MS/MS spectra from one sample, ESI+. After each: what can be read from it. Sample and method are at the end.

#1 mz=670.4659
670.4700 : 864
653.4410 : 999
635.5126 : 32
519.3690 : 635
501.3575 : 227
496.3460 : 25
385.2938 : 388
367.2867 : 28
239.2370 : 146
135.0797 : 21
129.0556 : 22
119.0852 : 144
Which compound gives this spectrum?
Best ion formula, uncertain: C40H64NO7+. It comes off at 5.1 min.
Peaks: 670.4700 = C40H64NO7+ precursor | 653.4410 = C40H61O7+ (loss of NH3) | 519.3690 = C31H51O6+ | 501.3575 = C31H49O5+ | 385.2938 = C22H41O5+ | 239.2370 = C16H31O+ | 119.0852 = C9H11+

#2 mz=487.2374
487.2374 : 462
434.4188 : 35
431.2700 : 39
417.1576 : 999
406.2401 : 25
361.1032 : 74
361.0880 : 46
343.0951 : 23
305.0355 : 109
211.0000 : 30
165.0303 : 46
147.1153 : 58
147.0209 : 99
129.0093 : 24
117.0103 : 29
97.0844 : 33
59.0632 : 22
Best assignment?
Likely formula C24H40O6P2 ([M+H]+, ion C24H41O6P2+). It comes off at 5.2 min.
Peaks: 487.2374 = C24H41O6P2+ precursor | 417.1576 = C19H31O6P2+ (loss of C5H10) | 305.0355 = C11H15O6P2+ | 147.0209 = C5H8O3P+
Ranked candidates for C24H40O6P2 [M+H]+: CC(C)(C)COP1OCC2(CO1)COP(Oc1ccc(C(C)(C)C)cc1C(C)(C)C)OC2 (in silico), p=0.20 | other, p=0.80

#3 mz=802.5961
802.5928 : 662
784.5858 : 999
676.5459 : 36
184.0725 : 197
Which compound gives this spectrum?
Best ion formula, uncertain: C44H85NO9P+. A better scan would help confirm this. It comes off at 5.2 min.
Peaks: 802.5928 = C44H85NO9P+ precursor | 784.5858 = C44H83NO8P+ (loss of H2O) | 184.0725 = C5H15NO4P+

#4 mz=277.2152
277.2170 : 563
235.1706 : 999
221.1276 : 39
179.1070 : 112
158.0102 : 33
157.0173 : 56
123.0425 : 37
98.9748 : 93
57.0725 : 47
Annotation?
Formula candidates: C18H29O2+ 0.53. Under C18H29O2+: assigned ions: 235.1706 C15H23O2+, 179.1070 C11H15O2+. It comes off at 5.3 min.

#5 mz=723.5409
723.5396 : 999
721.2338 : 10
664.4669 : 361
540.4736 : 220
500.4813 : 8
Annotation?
Tentatively the lipid SM 34:2;O2 (C39H77N2O6P, [M+Na]+). It comes off at 5.3 min.
Peaks: 723.5396 = C39H77N2NaO6P+ precursor | 664.4669 = C36H68NNaO6P+ (loss of C3H9N) | 540.4736 = C34H63NNaO2+

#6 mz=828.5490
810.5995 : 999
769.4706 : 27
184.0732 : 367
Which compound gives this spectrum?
Best ion formula, uncertain: C48H79NO8P+. It comes off at 5.4 min.

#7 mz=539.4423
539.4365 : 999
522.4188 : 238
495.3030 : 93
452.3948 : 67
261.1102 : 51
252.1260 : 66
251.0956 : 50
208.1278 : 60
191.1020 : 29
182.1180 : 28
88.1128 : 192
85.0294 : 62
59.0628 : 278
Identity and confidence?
Ion formula C31H59N2O5+; adduct and structure open. This ion alone may not settle the call. It comes off at 5.5 min.

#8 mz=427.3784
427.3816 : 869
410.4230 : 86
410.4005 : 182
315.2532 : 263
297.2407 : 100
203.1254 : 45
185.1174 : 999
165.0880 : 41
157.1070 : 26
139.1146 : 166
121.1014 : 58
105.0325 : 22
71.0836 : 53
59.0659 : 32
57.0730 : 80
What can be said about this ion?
Formula candidates: C26H51O4+ 0.76. The first would be C26H50O4 as [M+H]+. Under C26H51O4+: assigned ions: 315.2532 C18H35O4+, 297.2407 C18H33O3+, 185.1174 C10H17O3+, 121.1014 C9H13+. It comes off at 5.5 min.

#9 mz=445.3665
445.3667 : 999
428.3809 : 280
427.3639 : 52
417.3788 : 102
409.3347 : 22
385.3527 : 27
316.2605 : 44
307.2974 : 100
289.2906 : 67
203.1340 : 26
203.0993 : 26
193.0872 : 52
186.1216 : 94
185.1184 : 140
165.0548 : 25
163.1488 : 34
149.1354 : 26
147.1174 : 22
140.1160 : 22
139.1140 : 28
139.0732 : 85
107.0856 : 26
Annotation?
Ion formula C29H49O3+; adduct and structure open. A better scan would help confirm this. It comes off at 5.6 min.

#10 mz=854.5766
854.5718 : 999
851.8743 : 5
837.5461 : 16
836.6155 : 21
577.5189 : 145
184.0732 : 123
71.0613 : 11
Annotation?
Best ion formula, uncertain: C43H85NO13P+. It comes off at 5.7 min.
Peaks: 854.5718 = C43H85NO13P+ precursor | 837.5461 = C43H82O13P+ (loss of NH3) | 577.5189 = C37H69O4+ | 184.0732 = C5H15NO4P+

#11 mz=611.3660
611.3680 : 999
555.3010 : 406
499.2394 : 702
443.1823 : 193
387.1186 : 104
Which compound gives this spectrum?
Best ion formula, uncertain: C40H52O3P+. Likely class: Benzene and substituted derivatives. It comes off at 6.0 min.
Peaks: 611.3680 = C40H52O3P+ precursor | 555.3010 = C36H44O3P+ (loss of C4H8) | 499.2394 = C32H36O3P+
Ranked candidates for C40H51O3P [M+H]+: CC(C)(C)c1ccc(OP(Oc2ccc(-c3ccccc3)cc2)Oc2ccc(C(C)(C)C)cc2C(C)(C)C)c(C(C)(C)C)c1 (in silico), p=0.10 | other, p=0.90

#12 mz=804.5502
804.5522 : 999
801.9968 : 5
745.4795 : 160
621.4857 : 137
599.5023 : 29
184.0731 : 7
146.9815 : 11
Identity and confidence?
Likely formula C44H80NO8P ([M+Na]+, ion C44H80NNaO8P+). Likely class: Glycerophospholipids. It comes off at 6.1 min.
Peaks: 804.5522 = C44H80NNaO8P+ precursor | 745.4795 = C41H71NaO8P+ (loss of C3H9N) | 146.9815 = C2H5NaO4P+

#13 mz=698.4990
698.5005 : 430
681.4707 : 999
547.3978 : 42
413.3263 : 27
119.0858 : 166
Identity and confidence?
Best ion formula, uncertain: C42H68NO7+. It comes off at 6.1 min.
Peaks: 698.5005 = C42H68NO7+ precursor | 681.4707 = C42H65O7+ (loss of NH3) | 547.3978 = C33H55O6+ | 119.0858 = C9H11+
Ranked candidates for C42H64O7 [M+NH4]+: CCCCCCCCCCCCCCCCCC(=O)OCC(O)C1OC(c2ccc(C)c(C)c2)OC2COC(c3ccc(C)c(C)c3)OC21, p=0.14 | other, p=0.86

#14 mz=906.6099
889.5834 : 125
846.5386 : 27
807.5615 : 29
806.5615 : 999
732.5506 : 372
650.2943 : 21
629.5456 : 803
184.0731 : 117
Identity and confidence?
Ion formula C47H89NO13P+; adduct and structure open. It comes off at 6.2 min.
Peaks: 889.5834 = C47H86O13P+ (loss of NH3) | 732.5506 = C40H79NO8P+ | 184.0731 = C5H15NO4P+

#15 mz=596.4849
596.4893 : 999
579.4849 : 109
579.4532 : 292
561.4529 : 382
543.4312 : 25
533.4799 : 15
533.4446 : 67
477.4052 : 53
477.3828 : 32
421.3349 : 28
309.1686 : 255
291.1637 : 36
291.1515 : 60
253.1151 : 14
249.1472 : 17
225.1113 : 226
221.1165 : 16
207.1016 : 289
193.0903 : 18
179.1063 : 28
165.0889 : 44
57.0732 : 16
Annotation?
Best ion formula, uncertain: C35H66NO6+. It comes off at 6.4 min.
Peaks: 596.4893 = C35H66NO6+ precursor | 579.4849 = C35H65NO5+• | 561.4529 = C35H61O5+ (loss of H2O + NH3) | 533.4446 = C33H59NO4+• | 309.1686 = C17H25O5+ | 249.1472 = C15H21O3+ | 225.1113 = C12H17O4+ | 221.1165 = C13H17O3+ | 207.1016 = C12H15O3+ | 179.1063 = C11H15O2+

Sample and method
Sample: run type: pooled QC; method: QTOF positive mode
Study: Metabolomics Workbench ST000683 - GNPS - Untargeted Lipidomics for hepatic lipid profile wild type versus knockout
